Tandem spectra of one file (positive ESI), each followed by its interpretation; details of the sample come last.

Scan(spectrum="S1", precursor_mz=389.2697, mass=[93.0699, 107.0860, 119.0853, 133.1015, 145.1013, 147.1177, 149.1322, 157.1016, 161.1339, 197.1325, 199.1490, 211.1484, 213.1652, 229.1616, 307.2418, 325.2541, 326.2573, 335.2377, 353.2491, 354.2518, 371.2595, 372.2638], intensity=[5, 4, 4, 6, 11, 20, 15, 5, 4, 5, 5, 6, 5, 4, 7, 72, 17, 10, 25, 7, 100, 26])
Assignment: Precursor loses H2O to 371.2595, 2 H2O to 353.2491, 3 H2O to 335.2377, CH2O2 + H2O to 325.2541. Fragments: 371.2595 C24H35O3+, 353.2491 C24H33O2+, 325.2541 C23H33O+. Tentatively 3,12-Diketocholanic acid, CC(CCC(=O)O)C1CCC2C3CCC4CC(=O)CCC4(C)C3CC(=O)C12C or a related isomer (C24H36O4, [M+H]+). Class: Steroids and steroid derivatives. Confidence 0.51. RT = 3.7 min.
Chance of each structure for C24H36O4 [M+H]+: 3,12-Diketocholanic acid, CC(CCC(=O)O)C1CCC2C3CCC4CC(=O)CCC4(C)C3CC(=O)C12C, p=0.32; 7,12-Dioxo-5beta-cholan-24-oic acid, CC(CCC(=O)O)C1CCC2C3C(=O)CC4CCCCC4(C)C3CC(=O)C12C, p=0.05; other, p=0.63

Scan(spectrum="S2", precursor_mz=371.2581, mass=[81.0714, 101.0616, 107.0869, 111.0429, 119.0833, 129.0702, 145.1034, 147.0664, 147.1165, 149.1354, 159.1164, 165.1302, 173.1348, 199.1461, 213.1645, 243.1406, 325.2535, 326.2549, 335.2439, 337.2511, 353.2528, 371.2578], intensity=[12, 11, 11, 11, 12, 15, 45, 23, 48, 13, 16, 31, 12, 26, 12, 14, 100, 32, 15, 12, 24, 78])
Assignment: Precursor loses CH2O2 to 325.2535. The ion is C24H35O3+. This scan alone may not settle the call. RT = 3.7 min

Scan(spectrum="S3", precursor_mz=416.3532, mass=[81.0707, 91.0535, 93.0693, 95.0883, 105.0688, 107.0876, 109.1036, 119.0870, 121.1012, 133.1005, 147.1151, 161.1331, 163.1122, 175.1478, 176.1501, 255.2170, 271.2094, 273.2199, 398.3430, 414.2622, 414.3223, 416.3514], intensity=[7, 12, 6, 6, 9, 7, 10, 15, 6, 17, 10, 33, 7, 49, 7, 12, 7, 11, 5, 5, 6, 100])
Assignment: Precursor loses H2O to 398.3430. Main product ions: 175.1478 C13H19+, 163.1122 C11H15O+, 161.1331 C12H17+, 121.1012 C9H13+, 93.0693 C7H9+, 81.0707 C6H9+. Tentatively Tomatidine, CC1CCC2(NC1)OC1CC3C4CCC5CC(O)CCC5(C)C4CCC3(C)C1C2C (C27H45NO2, [M+H]+). RT = 3.7 min

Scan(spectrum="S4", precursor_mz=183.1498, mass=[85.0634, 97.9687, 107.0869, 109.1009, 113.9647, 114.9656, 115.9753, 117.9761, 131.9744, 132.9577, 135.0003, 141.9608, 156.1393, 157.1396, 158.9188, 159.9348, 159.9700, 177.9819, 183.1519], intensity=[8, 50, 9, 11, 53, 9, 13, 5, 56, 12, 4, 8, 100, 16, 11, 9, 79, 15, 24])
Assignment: Precursor loses HCN to 156.1393. Peaks explained: 156.1393 C9H18NO+, 109.1009 C8H13+. C10H19N2O+; most likely C10H18N2O as [M+H]+. No structure assigned. Some main peaks are unassigned, so the spectrum may be mixed. RT = 3.7 min

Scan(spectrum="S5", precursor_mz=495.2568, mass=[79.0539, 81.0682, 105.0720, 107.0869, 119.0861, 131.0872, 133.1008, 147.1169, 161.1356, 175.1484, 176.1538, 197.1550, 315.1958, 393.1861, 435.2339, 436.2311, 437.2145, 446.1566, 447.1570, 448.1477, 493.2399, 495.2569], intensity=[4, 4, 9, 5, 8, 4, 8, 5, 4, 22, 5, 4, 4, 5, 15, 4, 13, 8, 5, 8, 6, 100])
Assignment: Fragments with one fitting formula: 147.1169 C11H15+, 119.0861 C9H11+, 79.0539 C6H7+. RT = 3.7 min

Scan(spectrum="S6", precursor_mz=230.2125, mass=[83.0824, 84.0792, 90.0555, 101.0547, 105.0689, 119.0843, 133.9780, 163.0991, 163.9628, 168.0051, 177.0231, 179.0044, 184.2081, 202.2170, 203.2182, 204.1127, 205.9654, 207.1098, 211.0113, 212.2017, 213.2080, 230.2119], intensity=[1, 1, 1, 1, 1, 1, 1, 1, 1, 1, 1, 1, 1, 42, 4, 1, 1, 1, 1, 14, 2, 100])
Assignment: Precursor loses H2O to 212.2017, CO to 202.2170. C13H28NO2+; most likely C13H27NO2 as [M+H]+. No structure assigned. This scan alone may not settle the call. Confidence 0.89. RT = 3.7 min

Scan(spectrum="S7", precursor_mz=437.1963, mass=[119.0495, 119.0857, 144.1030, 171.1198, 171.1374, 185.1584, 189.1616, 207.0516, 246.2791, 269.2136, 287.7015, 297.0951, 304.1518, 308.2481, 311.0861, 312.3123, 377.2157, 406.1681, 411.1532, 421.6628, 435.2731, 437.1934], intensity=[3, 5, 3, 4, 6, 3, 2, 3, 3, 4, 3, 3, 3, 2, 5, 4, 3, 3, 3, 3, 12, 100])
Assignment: Ion formula probably C24H30NaO6+. This scan alone may not settle the call. RT = 3.7 min

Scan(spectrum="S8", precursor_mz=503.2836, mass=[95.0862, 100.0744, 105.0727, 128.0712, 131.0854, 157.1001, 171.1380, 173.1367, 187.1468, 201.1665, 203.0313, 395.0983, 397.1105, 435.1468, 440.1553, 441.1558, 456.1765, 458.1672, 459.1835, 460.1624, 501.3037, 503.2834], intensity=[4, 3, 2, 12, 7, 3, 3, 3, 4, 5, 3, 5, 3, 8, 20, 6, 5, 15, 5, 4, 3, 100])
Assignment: Ion formula probably C27H44NaO5S+. Another ion of the same compound would help confirm this. RT = 3.7 min

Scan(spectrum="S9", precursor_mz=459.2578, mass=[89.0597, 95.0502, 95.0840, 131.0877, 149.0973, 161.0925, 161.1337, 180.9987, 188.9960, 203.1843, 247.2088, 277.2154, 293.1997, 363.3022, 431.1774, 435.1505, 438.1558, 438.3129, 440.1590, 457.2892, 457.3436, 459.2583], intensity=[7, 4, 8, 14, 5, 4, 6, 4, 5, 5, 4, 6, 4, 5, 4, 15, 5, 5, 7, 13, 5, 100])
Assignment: Fragments with one fitting formula: 161.0925 C6H13N2O3+, 89.0597 C4H9O2+. RT = 3.8 min

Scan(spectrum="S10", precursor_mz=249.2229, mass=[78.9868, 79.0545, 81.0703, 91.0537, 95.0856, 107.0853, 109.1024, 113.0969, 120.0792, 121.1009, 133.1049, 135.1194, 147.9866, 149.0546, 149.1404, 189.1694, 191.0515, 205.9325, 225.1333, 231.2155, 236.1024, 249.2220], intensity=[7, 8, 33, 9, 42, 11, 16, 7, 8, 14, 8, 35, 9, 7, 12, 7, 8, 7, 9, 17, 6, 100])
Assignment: Fragments with one fitting formula: 121.1009 C9H13+, 113.0969 C7H13O+, 107.0853 C8H11+, 95.0856 C7H11+, 81.0703 C6H9+, 79.0545 C6H7+. RT = 3.8 min

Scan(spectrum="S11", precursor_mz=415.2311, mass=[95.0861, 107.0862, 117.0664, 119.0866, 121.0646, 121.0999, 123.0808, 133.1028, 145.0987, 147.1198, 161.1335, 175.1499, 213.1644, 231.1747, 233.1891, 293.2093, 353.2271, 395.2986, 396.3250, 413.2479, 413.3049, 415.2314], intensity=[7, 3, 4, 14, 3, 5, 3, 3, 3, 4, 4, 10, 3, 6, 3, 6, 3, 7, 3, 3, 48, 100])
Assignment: Fragments with one fitting formula: 161.1335 C12H17+, 123.0808 C8H11O+, 117.0664 C4H9N2O2+, 107.0862 C8H11+, 95.0861 C7H11+. RT = 3.8 min

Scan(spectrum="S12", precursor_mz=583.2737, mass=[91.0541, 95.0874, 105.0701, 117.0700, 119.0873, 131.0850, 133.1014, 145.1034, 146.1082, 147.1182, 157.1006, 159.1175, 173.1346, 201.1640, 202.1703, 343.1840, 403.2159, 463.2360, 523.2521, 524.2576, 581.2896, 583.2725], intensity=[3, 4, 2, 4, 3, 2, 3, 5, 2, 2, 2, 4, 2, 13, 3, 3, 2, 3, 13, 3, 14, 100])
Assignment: Precursor loses C2H4O2 to 523.2521. Ion formula probably C27H44NaO12+. This scan alone may not settle the call. Confidence 0.78. RT = 3.9 min

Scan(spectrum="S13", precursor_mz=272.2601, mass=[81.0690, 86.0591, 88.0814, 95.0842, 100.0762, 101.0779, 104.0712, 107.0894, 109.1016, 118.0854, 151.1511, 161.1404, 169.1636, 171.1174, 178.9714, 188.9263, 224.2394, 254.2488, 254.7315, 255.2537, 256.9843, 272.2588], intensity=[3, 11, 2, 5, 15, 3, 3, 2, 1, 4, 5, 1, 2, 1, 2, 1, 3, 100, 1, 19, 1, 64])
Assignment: Precursor loses H2O to 254.2488. Ion formula probably C16H34NO2+. This scan alone may not settle the call. Confidence 0.70. RT = 4.0 min

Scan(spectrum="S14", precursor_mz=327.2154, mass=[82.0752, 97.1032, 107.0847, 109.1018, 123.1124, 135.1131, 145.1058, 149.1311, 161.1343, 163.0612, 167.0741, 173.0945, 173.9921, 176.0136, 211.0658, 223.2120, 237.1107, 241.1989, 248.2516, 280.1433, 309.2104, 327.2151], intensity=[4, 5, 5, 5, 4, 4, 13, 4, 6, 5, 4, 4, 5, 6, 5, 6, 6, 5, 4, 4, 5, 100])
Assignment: Ion formula probably C16H32NaO5+. Another ion of the same compound would help confirm this. RT = 4.1 min

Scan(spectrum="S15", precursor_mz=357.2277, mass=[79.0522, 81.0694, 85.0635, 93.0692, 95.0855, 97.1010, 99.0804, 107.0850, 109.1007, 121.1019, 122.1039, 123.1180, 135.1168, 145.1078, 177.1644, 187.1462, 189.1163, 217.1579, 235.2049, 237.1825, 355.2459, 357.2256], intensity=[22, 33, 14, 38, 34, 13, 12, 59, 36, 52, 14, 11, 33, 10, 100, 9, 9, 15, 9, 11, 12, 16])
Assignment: Precursor loses C6H12O6 to 177.1644. C19H33O6+; most likely C19H32O6 as [M+H]+. No structure assigned. This scan alone may not settle the call. Confidence 0.72. RT = 4.1 min

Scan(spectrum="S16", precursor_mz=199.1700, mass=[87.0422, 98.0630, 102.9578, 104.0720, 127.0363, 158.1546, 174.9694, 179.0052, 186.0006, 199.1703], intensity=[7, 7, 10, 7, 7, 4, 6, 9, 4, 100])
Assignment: The ion is C12H23O2+. This scan alone may not settle the call. RT = 4.1 min

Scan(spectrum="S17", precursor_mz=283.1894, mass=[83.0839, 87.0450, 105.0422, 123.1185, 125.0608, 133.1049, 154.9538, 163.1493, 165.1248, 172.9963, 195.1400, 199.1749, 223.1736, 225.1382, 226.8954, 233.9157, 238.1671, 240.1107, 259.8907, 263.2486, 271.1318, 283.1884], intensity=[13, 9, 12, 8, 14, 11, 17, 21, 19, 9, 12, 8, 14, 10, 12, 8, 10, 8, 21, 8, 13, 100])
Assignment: Precursor loses CH3NO to 238.1671. Fragments with one fitting formula: 87.0450 C4H7O2+. RT = 4.1 min

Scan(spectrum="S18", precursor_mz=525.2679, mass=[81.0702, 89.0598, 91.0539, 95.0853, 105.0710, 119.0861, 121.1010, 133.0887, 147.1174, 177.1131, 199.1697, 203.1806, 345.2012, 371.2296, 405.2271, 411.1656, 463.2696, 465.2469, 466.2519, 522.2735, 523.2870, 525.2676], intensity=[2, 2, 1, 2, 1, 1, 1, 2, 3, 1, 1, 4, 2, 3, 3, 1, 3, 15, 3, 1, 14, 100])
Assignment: Precursor loses C2H4O2 to 465.2469. Ion formula probably C25H42NaO10+. Another ion of the same compound would help confirm this. Confidence 0.51. RT = 4.1 min

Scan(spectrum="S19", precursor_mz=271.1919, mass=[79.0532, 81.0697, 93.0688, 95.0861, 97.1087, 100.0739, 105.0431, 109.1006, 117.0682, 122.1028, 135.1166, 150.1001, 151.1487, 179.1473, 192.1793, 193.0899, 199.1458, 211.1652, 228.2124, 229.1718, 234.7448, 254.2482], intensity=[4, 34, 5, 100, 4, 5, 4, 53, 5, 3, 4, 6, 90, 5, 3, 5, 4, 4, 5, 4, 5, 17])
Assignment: C15H27O4+; most likely C15H26O4 as [M+H]+. No structure assigned. This scan alone may not settle the call. Confidence 0.81. RT = 4.2 min

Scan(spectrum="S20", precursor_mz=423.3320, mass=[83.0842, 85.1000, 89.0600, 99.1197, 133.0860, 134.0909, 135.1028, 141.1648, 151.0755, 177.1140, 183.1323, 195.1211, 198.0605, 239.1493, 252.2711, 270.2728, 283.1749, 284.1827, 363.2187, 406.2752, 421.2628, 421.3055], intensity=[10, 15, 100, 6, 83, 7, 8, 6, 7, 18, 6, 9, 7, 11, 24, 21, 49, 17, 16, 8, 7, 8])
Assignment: C22H47O7+; most likely C22H46O7 as [M+H]+. No structure assigned. Class: Organooxygen compounds. This scan alone may not settle the call. Confidence 0.83. RT = 4.2 min.
Chance of each structure for C22H46O7 [M+H]+: CCCCCCCCCCOCCOCCOCCOCCOCCOCCO, p=0.36; other, p=0.64

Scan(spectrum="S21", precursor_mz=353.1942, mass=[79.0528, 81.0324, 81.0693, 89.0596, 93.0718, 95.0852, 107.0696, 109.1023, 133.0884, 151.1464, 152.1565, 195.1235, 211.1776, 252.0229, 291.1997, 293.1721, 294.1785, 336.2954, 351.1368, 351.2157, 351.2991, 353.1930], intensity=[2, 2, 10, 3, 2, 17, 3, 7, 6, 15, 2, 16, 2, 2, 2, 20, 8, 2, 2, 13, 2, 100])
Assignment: Precursor loses C2H4O2 to 293.1721. Ion formula probably C17H30NaO6+. This scan alone may not settle the call. Confidence 0.88. RT = 4.2 min

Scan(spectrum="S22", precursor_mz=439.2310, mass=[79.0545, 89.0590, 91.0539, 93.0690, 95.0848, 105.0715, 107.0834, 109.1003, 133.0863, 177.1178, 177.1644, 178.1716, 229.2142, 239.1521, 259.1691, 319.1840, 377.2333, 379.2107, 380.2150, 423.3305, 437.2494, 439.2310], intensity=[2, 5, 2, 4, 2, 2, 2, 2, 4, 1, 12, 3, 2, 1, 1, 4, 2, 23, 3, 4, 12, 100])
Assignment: Precursor loses C2H4O2 to 379.2107. Ion formula probably C21H36NaO8+. This scan alone may not settle the call. Confidence 0.80. RT = 4.2 min

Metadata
Sample origin: Homo sapiens
MS platform: maXis
Sample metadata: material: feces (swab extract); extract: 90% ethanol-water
Project: AMG Veg 500 09222016
Keywords: fecal, American Gut, plant eaters
MassIVE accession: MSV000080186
